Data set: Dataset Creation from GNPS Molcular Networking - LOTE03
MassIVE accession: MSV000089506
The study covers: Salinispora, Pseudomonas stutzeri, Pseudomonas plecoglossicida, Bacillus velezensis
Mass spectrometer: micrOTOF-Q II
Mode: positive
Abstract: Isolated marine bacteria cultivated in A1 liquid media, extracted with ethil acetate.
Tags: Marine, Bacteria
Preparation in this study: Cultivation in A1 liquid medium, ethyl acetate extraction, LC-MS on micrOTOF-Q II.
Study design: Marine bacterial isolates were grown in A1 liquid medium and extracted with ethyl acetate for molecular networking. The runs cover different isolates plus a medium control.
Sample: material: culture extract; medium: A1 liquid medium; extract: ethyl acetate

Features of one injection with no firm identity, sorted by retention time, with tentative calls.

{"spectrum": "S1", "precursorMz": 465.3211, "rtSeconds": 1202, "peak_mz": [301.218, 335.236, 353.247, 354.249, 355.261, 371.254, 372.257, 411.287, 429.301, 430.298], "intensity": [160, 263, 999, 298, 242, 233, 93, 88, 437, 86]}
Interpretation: [M+H]+ of C27H44O6; a weak lead is CC(CCC(=O)OCCCO)C1CCC2C3C(=O)CC4CC(O)CCC4(C)C3CC(O)C12C or something close to it. Class: Steroids and steroid derivatives. Confidence 0.55.
Peak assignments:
429.301 C27H41O4+ (loss of 2 H2O)
411.287 C27H39O3+ (loss of 3 H2O)
353.247 C24H33O2+
335.236 C24H31O+
301.218 C20H29O2+
Candidates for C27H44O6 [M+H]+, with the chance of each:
CC(CCC(=O)OCCCO)C1CCC2C3C(=O)CC4CC(O)CCC4(C)C3CC(O)C12C (0.25)
COCOC1CC2C(C(O)CC3CC(=O)CCC32C)C2CCC(C(C)CCC(=O)OC)C12C (0.05)
COCOC1CC2CC(=O)CCC2(C)C2CC(O)C3(C)C(C(C)CCC(=O)OC)CCC3C12 (0.03)
not listed (0.67)

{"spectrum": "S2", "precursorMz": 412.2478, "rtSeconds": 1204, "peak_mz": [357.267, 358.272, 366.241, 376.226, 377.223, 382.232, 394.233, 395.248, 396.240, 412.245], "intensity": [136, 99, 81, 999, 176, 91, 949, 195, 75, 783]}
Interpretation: Precursor loses 2 H2O to 376.226.

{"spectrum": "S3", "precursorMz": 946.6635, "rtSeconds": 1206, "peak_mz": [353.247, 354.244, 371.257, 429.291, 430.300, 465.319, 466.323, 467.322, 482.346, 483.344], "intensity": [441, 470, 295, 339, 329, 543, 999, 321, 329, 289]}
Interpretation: [2M+NH4]+ of C27H44O6; a weak lead is CC(CCC(=O)OCCCO)C1CCC2C3C(=O)CC4CC(O)CCC4(C)C3CC(O)C12C or something close to it. Class: Steroids and steroid derivatives. This ion alone may not settle the call. Confidence 0.53.
Peak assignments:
467.322 C23H47O9+
466.323 C34H42O+•
371.257 C24H35O3+
354.244 C23H32NO2+
353.247 C24H33O2+

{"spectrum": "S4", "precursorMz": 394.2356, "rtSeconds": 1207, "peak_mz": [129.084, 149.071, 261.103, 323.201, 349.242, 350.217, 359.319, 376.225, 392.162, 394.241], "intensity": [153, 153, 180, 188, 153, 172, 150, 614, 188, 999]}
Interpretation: Precursor loses H2O to 376.225.

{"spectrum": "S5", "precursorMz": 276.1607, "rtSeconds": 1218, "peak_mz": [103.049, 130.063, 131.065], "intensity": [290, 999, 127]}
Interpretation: Tentative composition C16H22NO3+. Confidence 0.84.

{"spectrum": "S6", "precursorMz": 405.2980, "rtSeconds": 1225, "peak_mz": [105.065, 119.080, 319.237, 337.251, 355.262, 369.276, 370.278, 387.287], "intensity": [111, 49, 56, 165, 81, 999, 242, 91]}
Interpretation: Candidate ion formulas, none certain: C20H41N2O6+ (62% of fragment height). Precursor loses 2 H2O to 369.276. By mass alone: 105.065 C3H9N2O2+.

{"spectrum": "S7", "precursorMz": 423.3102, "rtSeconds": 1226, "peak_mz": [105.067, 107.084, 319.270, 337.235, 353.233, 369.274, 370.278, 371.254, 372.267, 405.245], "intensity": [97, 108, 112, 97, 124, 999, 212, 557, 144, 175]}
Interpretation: Tentative composition C25H43O5+. This ion alone may not settle the call.

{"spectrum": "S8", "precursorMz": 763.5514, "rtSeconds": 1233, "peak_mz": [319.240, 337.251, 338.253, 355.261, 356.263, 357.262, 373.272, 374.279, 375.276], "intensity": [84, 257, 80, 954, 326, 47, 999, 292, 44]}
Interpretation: Tentative composition C48H75O7+. This ion alone may not settle the call.

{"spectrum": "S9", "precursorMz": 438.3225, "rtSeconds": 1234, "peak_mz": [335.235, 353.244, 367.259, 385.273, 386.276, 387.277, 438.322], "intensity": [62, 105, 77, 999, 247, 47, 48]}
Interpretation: Tentative composition C25H44NO5+. The call may need more than this one scan. Confidence 0.69.
Peak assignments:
438.322 C25H44NO5+ (precursor)
385.273 C25H37O3+ (loss of 2 H2O + NH3)
335.235 C24H31O+
Candidates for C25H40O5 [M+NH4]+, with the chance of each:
COC(=O)CCC(C)C1CCC2C3C(=O)CC4CC(O)CCC4(C)C3CC(O)C12C (0.27)
not listed (0.73)

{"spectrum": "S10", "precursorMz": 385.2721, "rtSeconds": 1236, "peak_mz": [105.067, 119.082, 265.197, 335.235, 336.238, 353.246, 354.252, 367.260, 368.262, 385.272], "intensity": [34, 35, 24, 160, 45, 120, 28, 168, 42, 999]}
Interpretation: Candidate ion formulas, none certain: C20H37N2O5+ (63% of fragment height); C23H38NaO3+ (55% of fragment height). Precursor loses H2O to 367.260, CH4O to 353.246. By mass alone: 119.082 C4H11N2O2+.

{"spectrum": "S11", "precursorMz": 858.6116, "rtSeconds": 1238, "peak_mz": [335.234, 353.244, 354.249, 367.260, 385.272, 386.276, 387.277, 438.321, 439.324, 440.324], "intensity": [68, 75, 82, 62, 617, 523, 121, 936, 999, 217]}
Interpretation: C50H84NO10+; most likely C25H40O5 as [2M+NH4]+. No structure assigned. Class: Steroids and steroid derivatives. This ion alone may not settle the call. Confidence 0.90.
Peak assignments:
440.324 C21H46NO8+
438.321 C25H44NO5+
385.272 C25H37O3+
354.249 C16H36NO7+

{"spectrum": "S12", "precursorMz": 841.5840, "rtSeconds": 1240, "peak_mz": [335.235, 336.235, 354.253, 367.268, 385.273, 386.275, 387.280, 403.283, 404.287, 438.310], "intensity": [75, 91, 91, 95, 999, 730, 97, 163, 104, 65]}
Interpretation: Tentative composition C50H81O10+. Confidence 0.84.
Peak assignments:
403.283 C25H39O4+
385.273 C25H37O3+
367.268 C18H39O7+
Candidates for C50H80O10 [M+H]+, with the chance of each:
CCC1=CC=CC(CC)C(C(C)C(O)CC2CC(O)C(CC)C(C)O2)OC(=O)C=CC(CC)=CC=CC(CC)C(C(C)C(O)CC2CC(O)C(CC)C(C)O2)OC(=O)C=C1 (0.37)
not listed (0.63)

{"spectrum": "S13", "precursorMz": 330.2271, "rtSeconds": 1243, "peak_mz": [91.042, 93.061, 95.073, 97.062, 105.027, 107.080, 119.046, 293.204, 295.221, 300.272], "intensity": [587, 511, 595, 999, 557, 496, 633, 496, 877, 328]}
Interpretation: No confident match or formula.

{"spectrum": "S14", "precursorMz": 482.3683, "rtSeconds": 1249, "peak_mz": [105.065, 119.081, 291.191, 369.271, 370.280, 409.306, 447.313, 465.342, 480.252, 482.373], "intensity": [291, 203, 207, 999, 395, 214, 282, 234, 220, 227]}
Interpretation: Precursor loses NH3 to 465.342. By mass alone: 119.081 C4H11N2O2+, 105.065 C3H9N2O2+.

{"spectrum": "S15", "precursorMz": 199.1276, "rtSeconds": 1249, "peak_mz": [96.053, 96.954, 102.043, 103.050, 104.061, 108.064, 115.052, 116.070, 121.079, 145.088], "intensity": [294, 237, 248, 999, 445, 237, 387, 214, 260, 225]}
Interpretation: Precursor loses C6H6 to 121.079, C3H9NO2 to 108.064.

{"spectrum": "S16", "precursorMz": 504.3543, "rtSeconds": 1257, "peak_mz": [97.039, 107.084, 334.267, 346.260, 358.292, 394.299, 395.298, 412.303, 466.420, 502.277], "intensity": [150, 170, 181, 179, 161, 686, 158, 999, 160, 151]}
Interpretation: By mass alone: 97.039 C4H5N2O+.

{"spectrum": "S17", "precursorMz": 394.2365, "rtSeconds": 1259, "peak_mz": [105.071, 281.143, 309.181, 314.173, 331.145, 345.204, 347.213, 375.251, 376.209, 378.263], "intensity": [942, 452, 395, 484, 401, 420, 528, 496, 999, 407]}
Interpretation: By mass alone: 105.071 C8H9+.

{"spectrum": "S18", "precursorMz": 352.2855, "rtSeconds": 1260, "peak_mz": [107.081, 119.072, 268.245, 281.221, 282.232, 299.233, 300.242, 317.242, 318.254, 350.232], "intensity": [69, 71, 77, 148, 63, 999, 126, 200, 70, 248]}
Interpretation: Tentative composition C21H38NO3+. Some main peaks are unassigned, so the spectrum may be mixed.

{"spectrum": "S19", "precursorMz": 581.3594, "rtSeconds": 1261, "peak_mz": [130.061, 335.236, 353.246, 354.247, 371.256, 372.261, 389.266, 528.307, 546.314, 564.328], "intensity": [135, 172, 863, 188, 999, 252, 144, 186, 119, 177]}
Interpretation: C34H49N2O6+; most likely C34H45NO6 as [M+NH4]+. No structure assigned. Confidence 0.73.
Peak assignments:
389.266 C19H37N2O6+
Candidates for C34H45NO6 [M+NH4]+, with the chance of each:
CC(CCC(=O)O)C1CCC2C3C(=O)CC4CC(OC(=O)Cc5c[nH]c6ccccc56)CCC4(C)C3CC(O)C12C (in silico) (0.13)
not listed (0.87)

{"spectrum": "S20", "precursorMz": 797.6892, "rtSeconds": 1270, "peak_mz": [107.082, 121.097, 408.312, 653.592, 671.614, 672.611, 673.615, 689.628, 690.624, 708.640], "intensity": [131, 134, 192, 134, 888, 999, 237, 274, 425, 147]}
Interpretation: By mass alone: 121.097 C4H13N2O2+.

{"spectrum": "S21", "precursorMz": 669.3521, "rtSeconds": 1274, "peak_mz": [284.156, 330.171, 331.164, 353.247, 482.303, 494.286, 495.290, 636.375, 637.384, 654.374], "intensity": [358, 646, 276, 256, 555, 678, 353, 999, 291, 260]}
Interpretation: No confident match or formula.

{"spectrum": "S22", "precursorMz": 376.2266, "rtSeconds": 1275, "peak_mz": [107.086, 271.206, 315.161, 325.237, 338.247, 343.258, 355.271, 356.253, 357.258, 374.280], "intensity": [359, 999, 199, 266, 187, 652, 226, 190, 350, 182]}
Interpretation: By mass alone: 107.086 C8H11+.

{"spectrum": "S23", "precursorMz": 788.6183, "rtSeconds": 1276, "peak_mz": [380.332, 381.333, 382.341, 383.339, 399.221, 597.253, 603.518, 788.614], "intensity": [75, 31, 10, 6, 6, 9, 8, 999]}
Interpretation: Tentative composition C44H87NO8P+. Confidence 0.61.
Peak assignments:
788.614 C44H87NO8P+ (precursor)
380.332 C27H42N+
Candidates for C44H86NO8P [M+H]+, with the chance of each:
CCCCCCCCCC=CCCCCCCCCCC(=O)OCC(O)COP(=O)(O)OCCNC(=O)CCCCCCCCCCCCCCCCC (0.26)
not listed (0.74)

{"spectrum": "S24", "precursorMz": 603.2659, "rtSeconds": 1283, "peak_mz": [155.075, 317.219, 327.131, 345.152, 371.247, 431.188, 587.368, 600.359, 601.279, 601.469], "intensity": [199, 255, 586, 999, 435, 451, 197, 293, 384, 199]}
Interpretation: Tentative composition C28H43O14+. This ion alone may not settle the call.

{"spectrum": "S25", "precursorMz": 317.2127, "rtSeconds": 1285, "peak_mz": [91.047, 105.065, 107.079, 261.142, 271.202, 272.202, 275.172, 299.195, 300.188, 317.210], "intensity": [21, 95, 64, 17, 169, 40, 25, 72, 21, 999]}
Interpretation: Tentative composition C20H29O3+.

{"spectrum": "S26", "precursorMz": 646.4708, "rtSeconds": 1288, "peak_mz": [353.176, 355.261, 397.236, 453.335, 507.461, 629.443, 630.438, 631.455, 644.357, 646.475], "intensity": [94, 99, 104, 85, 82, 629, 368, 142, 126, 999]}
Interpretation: Precursor loses NH3 to 629.443.

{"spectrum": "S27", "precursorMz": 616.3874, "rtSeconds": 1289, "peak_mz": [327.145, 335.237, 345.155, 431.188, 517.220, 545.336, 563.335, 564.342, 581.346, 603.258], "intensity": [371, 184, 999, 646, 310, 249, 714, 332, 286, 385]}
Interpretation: Candidate ion formulas, none certain: C35H54NO8+ (67% of fragment height).

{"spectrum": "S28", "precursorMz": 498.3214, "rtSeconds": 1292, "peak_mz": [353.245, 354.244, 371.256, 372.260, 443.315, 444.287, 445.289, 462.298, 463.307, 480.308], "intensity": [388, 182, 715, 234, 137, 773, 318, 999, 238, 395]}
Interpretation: Candidate ion formulas, none certain: C25H44N3O7+ (82% of fragment height). Precursor loses H2O to 480.308, 2 H2O to 462.298, 3 H2O to 444.287.

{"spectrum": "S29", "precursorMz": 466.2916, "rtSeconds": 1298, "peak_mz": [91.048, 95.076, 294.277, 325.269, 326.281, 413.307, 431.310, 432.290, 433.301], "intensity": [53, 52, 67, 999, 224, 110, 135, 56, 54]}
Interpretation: Tentative composition C22H45NO7P+.

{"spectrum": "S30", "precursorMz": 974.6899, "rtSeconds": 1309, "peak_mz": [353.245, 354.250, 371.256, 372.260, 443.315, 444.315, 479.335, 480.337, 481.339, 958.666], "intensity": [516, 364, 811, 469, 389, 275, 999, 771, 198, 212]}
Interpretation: C56H96NO12+; most likely C28H46O6 as [2M+NH4]+. No structure assigned. Class: Steroids and steroid derivatives. This ion alone may not settle the call. Confidence 0.86.
Peak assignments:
958.666 C55H92NO12+ (loss of CH4)
480.337 C35H44O+•
443.315 C28H43O4+
371.256 C24H35O3+
354.250 C16H36NO7+

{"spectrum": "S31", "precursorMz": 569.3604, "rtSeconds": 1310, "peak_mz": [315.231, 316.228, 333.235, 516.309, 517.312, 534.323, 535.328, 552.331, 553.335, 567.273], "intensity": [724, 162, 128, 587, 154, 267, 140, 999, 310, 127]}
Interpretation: Tentative composition C33H49N2O6+. Confidence 0.60.
Peak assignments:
552.331 C33H46NO6+ (loss of NH3)
535.328 C33H45NO5+•
534.323 C33H44NO5+ (loss of H2O + NH3)
516.309 C33H42NO4+ (loss of 2 H2O + NH3)
333.235 C23H29N2+
316.228 C20H30NO2+
315.231 C21H31O2+

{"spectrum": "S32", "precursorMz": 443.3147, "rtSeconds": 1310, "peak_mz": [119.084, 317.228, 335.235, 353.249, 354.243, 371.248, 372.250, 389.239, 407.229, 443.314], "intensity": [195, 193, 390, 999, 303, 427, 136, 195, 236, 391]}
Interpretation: Tentative composition C26H44NaO4+.

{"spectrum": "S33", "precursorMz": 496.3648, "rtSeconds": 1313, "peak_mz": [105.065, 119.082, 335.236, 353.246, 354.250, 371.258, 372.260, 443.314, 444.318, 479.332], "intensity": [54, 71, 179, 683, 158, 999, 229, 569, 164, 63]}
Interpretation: Ion formula C28H50NO6+; adduct and structure open. This ion alone may not settle the call. Some main peaks are unassigned, so the spectrum may be mixed.

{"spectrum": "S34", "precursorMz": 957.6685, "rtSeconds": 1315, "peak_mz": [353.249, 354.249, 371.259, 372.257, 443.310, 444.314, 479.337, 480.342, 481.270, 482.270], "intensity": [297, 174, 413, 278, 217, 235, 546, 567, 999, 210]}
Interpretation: C56H93O12+; most likely C28H46O6 as [2M+H]+. No structure assigned. Class: Steroids and steroid derivatives. This ion alone may not settle the call. Confidence 0.83.
Peak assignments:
479.337 C28H47O6+
371.259 C24H35O3+
353.249 C24H33O2+
